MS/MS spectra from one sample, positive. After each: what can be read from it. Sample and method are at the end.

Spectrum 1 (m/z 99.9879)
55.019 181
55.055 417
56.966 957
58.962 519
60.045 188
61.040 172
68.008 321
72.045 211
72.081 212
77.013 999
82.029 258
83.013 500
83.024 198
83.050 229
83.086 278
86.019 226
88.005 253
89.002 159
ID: Not annotated. Retention 2.3 min.

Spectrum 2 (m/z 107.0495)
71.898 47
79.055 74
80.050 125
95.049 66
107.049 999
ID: Neutral losses: CO to 79.055. Ion formula C7H7O+; adduct and structure open. Retention 9.1 min.

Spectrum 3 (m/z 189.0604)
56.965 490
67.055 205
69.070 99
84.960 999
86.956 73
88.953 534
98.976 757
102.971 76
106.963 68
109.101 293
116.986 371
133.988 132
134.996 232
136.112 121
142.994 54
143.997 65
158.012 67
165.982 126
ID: Low-mass fragments fit 69.070 C5H9+, 67.055 C5H7+. Retention 4.5 min.

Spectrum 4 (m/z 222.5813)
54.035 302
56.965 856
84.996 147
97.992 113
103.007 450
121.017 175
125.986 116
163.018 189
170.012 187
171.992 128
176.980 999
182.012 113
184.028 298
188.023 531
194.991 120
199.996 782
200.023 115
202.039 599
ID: Not annotated. Retention 4.7 min.

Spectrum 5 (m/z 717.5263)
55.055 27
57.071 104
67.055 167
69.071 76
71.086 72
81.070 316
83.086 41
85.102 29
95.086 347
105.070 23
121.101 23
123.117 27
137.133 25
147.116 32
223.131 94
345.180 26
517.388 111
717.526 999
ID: Peaks explained: 95.086 C7H11+, 81.070 C6H9+, 67.055 C5H7+. Best ion formula, uncertain: C41H74NaO8+. Retention 10.3 min.

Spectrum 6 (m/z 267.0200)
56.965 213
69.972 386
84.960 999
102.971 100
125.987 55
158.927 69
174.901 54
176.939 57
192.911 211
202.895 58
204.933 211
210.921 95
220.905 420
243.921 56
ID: Reads as inorganic or metal-containing ion. Retention 5.0 min.

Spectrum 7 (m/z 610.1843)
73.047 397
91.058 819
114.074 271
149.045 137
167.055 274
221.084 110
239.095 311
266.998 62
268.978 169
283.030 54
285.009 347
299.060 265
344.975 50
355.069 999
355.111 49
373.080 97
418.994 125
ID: Reads as siloxane background ion. Retention 11.5 min.

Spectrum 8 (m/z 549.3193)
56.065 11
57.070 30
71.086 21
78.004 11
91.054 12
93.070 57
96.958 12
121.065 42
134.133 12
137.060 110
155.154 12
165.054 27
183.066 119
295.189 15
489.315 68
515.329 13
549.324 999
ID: Low-mass fragments fit 155.154 C9H19N2+, 93.070 C7H9+, 91.054 C7H7+, 71.086 C5H11+, 57.070 C4H9+. Retention 9.0 min.

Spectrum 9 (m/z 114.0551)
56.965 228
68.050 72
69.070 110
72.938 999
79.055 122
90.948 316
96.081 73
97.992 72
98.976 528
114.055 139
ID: Best ion formula, uncertain: C5H8NO2+. Much of the strong signal is not assigned to this ion. Retention 1.4 min.

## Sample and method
Instrument: Q Exactive Plus
This injection: material: backyard soil; setting: city: Newalla; method: C18 reverse phase, positive mode, Q Exactive Plus; state: OK; extract: methanol/dichloromethane/ethyl acetate/acetonitrile 1:1:1:1
Data set: Universtiy of Oklahoma USA soils 2019
